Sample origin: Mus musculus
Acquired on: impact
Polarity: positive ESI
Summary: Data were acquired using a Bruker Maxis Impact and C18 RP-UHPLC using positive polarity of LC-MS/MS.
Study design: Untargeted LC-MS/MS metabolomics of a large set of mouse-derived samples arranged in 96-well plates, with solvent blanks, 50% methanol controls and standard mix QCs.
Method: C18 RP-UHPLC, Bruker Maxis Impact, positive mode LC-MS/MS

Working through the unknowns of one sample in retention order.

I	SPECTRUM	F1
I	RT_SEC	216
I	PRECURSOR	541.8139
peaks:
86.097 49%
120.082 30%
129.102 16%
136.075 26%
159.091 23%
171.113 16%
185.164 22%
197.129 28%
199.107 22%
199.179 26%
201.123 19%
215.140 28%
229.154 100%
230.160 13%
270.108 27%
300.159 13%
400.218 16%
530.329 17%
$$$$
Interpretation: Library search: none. No confident formula. By mass alone: 171.113 C8H15N2O2+, 159.091 C10H11N2+, 86.097 C5H12N+.

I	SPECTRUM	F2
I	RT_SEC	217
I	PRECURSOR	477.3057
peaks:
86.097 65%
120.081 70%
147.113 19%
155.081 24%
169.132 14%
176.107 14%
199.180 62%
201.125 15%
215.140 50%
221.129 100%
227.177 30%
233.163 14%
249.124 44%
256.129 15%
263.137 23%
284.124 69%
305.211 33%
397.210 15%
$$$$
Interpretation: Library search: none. No confident formula. By mass alone: 147.113 C6H15N2O2+.

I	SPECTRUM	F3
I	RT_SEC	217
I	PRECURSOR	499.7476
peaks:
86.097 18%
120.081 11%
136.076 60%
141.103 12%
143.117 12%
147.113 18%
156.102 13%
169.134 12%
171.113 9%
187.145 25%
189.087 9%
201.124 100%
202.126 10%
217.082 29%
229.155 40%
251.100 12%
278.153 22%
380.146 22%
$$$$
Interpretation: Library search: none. No confident formula. By mass alone: 169.134 C9H17N2O+, 156.102 C8H14NO2+, 147.113 C6H15N2O2+, 136.076 C8H10NO+.

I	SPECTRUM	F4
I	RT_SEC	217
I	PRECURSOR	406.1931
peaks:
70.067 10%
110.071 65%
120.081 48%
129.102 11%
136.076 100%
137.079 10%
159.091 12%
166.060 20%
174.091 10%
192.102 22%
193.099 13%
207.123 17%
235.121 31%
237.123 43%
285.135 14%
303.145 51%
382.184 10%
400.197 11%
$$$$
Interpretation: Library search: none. No confident formula. By mass alone: 159.091 C10H11N2+, 136.076 C8H10NO+, 110.071 C5H8N3+.

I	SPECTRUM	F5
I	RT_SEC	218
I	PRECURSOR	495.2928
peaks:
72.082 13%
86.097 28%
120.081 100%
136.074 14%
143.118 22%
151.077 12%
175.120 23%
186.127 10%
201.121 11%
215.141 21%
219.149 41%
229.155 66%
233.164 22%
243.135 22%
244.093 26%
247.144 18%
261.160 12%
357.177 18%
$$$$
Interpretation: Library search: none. No confident formula. By mass alone: 143.118 C7H15N2O+.

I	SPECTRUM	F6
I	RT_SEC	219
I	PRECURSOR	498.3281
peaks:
72.082 13%
86.097 29%
120.081 100%
121.085 11%
136.076 26% = C8H10NO+
143.117 21%
171.113 20% = C8H15N2O2+
175.118 32% = C6H15N4O2+
201.124 12% = C9H17N2O3+
215.138 26% = C10H19N2O3+
219.150 36% = C13H19N2O+
220.154 11%
229.154 75% = C11H21N2O3+
233.165 21% = C14H21N2O+
243.133 12% = C11H19N2O4+
244.093 19% = C9H14N3O5+
271.178 12%
357.179 14%
$$$$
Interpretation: Likely formula C24H43N5O6 ([M+H]+, ion C24H44N5O6+). This scan alone may not settle the call. (p = 0.83)

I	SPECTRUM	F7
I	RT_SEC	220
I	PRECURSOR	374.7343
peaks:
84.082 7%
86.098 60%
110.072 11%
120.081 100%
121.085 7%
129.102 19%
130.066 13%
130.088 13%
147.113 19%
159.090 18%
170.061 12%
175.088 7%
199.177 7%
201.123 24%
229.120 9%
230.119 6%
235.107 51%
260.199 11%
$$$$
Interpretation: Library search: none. No confident formula. By mass alone: 147.113 C6H15N2O2+, 130.066 C9H8N+.

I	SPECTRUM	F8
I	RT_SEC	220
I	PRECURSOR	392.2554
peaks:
70.068 7%
86.097 38% = C5H12N+
103.054 7% = C8H7+
110.073 6%
120.081 100%
121.084 12%
127.084 6%
130.065 5% = C9H8N+
132.098 4%
147.114 11%
155.082 10%
199.181 7% = C11H23N2O+
233.167 4%
255.109 16%
256.114 5%
268.165 4% = C13H22N3O3+
272.130 5%
373.235 4%
$$$$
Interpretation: [M+H]+ of C21H33N3O4; a weak lead is Phe-Leu-Ile, CCC(C)C(NC(=O)C(CC(C)C)NC(=O)C(N)Cc1ccccc1)C(=O)O or something close to it. Class: Polypeptides. (p = 0.52)

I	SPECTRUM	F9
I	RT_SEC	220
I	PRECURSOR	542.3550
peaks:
70.066 8%
86.097 15% = C5H12N+
110.072 8% = C5H8N3+
120.081 15%
129.103 7%
136.073 14%
143.117 6%
159.092 5% = C10H11N2+
171.112 6% = C8H15N2O2+
187.143 18% = C9H19N2O2+
197.129 23% = C10H17N2O2+
200.141 6%
215.139 100% = C10H19N2O3+
216.144 10%
217.140 5%
229.154 13% = C11H21N2O3+
310.216 6%
328.220 5% = C11H30N5O6+
$$$$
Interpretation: Likely formula C26H47N5O7 ([M+H]+, ion C26H48N5O7+). (p = 0.85)

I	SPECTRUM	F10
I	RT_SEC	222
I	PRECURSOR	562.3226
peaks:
86.098 10%
132.102 14% = C6H14NO2+
136.075 21% = C8H10NO+
185.091 12% = C8H13N2O3+
213.087 22% = C9H13N2O4+
223.108 100% = C11H15N2O3+
224.111 11%
231.170 11% = C11H23N2O3+
251.103 42% = C12H15N2O4+
252.105 8%
269.125 8% = C11H17N4O4+
270.108 18% = C11H16N3O5+
287.135 29% = C11H19N4O5+
370.173 9%
380.148 42%
381.149 9%
398.168 31% = C16H24N5O7+
399.169 8%
$$$$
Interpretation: Likely formula C28H43N5O7 ([M+H]+, ion C28H44N5O7+). Class: Polypeptides. This scan alone may not settle the call. (p = 0.82)

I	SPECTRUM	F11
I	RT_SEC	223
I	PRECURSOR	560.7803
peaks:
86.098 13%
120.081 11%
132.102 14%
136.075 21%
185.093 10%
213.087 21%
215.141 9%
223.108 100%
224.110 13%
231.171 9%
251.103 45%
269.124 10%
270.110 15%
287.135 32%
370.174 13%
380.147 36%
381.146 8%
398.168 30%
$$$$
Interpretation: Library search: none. No confident formula. By mass alone: 132.102 C6H14NO2+.

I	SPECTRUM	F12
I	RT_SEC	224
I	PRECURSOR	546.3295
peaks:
120.081 18%
173.126 4%
191.118 41% = C11H15N2O+
192.119 4%
219.112 30% = C12H15N2O2+
220.117 5%
229.155 100% = C11H21N2O3+
230.158 13%
$$$$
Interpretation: Best ion formula, uncertain: C28H44N5O6+. Class: Polypeptides. (p = 0.87)

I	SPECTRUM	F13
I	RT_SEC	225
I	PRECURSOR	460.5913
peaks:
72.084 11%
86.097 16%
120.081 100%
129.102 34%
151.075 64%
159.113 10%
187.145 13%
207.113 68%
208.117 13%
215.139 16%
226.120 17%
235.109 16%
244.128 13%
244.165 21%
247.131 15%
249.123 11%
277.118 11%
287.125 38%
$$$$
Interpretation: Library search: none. No confident formula. By mass alone: 86.097 C5H12N+.

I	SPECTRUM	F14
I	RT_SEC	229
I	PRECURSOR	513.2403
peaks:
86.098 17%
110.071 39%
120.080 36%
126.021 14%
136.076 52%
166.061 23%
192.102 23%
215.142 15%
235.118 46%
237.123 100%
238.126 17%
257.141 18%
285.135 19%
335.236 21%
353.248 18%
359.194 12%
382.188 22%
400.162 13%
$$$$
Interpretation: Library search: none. No confident formula. By mass alone: 136.076 C8H10NO+, 110.071 C5H8N3+.

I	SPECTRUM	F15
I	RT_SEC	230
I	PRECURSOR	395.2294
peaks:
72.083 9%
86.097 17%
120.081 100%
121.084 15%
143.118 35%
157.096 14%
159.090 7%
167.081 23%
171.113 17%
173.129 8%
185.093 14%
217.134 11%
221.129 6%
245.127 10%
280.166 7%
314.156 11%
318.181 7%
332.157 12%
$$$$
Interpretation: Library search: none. No confident formula. By mass alone: 167.081 C8H11N2O2+, 143.118 C7H15N2O+, 86.097 C5H12N+.

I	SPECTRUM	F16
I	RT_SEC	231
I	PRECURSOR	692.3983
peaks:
86.096 20% = C5H12N+
120.081 23%
129.102 12%
147.112 18% = C6H15N2O2+
155.082 54% = C7H11N2O2+
199.181 55% = C11H23N2O+
226.154 19% = C11H20N3O2+
227.176 25% = C12H23N2O2+
244.166 66% = C11H22N3O3+
254.149 41% = C12H20N3O3+
325.225 12%
353.222 21% = C22H29N2O2+
468.247 28%
478.264 68%
479.267 28%
579.313 100% = C27H43N6O8+
579.814 68%
580.318 25%
$$$$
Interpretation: Best ion formula, uncertain: C33H54N7O9+. This spectrum alone may not be enough to confirm it. (p = 0.53)

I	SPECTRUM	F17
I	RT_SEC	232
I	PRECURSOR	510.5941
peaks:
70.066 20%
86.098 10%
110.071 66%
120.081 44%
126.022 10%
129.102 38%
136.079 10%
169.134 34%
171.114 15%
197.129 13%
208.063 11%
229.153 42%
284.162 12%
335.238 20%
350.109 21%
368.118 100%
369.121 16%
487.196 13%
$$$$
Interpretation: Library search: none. No confident formula. By mass alone: 169.134 C9H17N2O+, 110.071 C5H8N3+.

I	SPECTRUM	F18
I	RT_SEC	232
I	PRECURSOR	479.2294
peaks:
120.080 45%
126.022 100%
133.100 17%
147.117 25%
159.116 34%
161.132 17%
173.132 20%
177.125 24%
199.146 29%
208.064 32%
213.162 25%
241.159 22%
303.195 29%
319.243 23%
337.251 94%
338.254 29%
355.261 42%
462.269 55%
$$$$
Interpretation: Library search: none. No confident formula. Losses from the precursor: C6H8O6 to 303.195. By mass alone: 173.132 C13H17+, 161.132 C12H17+, 159.116 C12H15+, 147.117 C11H15+.

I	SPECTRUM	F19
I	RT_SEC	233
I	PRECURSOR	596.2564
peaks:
126.022 13% = C2H8NO3S+
199.146 6%
208.063 9%
209.133 6% = C16H17+
213.164 6% = C16H21+
227.143 12% = C16H19O+
229.155 16%
272.175 7%
319.242 18% = C24H31+
320.245 5%
337.252 55% = C24H33O+
338.257 16%
462.267 100% = C22H40NO9+
463.271 31%
464.271 7%
480.277 6%
554.246 6% = C24H44NO9S2+ loss of C2H2O
572.254 8%
$$$$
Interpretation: [M+H]+ of C26H45NO10S2; a weak lead is 3-Sulfocholyltaurine, CC(CCC(=O)NCCS(=O)(=O)O)C1CCC2C3C(O)CC4CC(OS(=O)(=O)O)CCC4(C)C3CC(O)C12C or something close to it. Class: Steroids and steroid derivatives. (p = 0.52).
Structure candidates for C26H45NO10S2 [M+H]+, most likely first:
- 3-Sulfocholyltaurine, CC(CCC(=O)NCCS(=O)(=O)O)C1CCC2C3C(O)CC4CC(OS(=O)(=O)O)CCC4(C)C3CC(O)C12C, p=40%
- CC(CCC(=O)NCCS(=O)(=O)O)C1CCC2C3C(OS(=O)(=O)O)CC4CC(O)CCC4(C)C3CC(O)C12C, p=13%
- CC(CCC(=O)NCCS(=O)(=O)O)C1CCC2C3C(OS(=O)(=O)O)C(O)C4CC(O)CCC4(C)C3CCC12C, p=6%
- something else, p=41%

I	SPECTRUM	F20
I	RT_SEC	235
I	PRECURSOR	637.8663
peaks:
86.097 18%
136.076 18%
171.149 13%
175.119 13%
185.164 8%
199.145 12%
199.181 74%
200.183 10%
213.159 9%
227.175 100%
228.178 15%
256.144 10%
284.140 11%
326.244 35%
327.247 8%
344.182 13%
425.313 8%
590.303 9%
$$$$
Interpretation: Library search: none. No confident formula. By mass alone: 171.149 C9H19N2O+, 136.076 C8H10NO+.

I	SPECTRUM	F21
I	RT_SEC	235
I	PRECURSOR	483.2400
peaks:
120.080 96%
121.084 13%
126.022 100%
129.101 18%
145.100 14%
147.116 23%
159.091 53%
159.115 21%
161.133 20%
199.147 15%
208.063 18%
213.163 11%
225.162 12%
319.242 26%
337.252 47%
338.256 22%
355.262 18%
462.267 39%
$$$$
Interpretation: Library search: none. No confident formula. By mass alone: 161.133 C12H17+, 159.091 C10H11N2+, 147.116 C11H15+.

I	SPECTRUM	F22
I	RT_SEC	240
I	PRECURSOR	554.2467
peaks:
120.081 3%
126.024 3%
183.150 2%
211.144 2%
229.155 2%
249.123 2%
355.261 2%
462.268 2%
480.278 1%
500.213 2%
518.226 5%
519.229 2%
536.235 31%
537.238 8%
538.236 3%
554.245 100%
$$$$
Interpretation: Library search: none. No confident formula. Losses from the precursor: H2O to 536.235, 2 H2O to 518.226.

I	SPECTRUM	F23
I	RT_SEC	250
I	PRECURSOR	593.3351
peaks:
343.165 100% = C19H23N2O4+
344.172 92% = C19H24N2O4+•
345.178 25%
466.236 5% = C31H32NO3+
467.238 7%
468.250 19% = C26H34N3O5+
469.256 18%
470.262 14%
591.318 17%
593.334 31% = C33H45N4O6+ precursor
$$$$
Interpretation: Likely formula C33H44N4O6 ([M+H]+, ion C33H45N4O6+). Class: Tetrapyrroles and derivatives. (p = 0.88).
Structure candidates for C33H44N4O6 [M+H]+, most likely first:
- CCC1=C(C)C(=O)NC1CC1=NC(=Cc2[nH]c(CC3NC(=O)C(CC)C3C)c(C)c2CCC(=O)O)C(CCC(=O)O)=C1C (in silico), p=12%
- CCC=C(C)C(Cc1[nH]c(C=C2N=C(CC3NC(=O)C(C)=C3CC)C(C)=C2CCC(=O)O)c(CCC(=O)O)c1C)NC=O, p=4%
- something else, p=84%

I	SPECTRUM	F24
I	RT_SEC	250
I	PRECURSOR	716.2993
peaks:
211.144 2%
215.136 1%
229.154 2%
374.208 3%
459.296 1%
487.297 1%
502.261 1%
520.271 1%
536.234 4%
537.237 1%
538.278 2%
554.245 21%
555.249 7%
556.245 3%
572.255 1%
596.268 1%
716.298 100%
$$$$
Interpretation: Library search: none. No confident formula. Losses from the precursor: C6H10O5 to 554.245, C6H12O6 to 536.234.

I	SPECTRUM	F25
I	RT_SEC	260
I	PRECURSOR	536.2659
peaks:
126.020 13%
148.003 100%
319.241 17%
337.255 41%
395.258 21% = C21H40NaO3S+
411.252 28%
413.265 39% = C24H38NaO4+
462.267 80% = C26H40NO4S+ loss of H3NaO3
463.269 31%
464.269 12%
483.360 11%
484.247 47%
485.250 12%
500.216 18%
501.371 11%
502.261 33%
518.226 15%
520.267 31%
$$$$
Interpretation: [M+Na]+ of C26H43NO7S; a weak lead is CC(CCC(=O)NCCS(=O)(=O)O)C1CCC2C3C(O)CC4CC(O)CCC4(C)C3CC(=O)C12C or something close to it. (p = 0.58)
